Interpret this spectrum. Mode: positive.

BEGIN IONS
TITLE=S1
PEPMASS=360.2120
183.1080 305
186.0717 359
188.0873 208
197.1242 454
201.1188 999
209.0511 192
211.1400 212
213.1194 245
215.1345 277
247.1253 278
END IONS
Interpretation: Ion formula probably C16H30N3O6+. The call may need more than this one scan. RT 2.4 min.

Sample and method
Source: Aspergillus terreus
Instrument: impact II
Method: impact II
Medium: YPD
Strain: NIH2624
Study: Aspergillus terreus NIH2624 in different media
MassIVE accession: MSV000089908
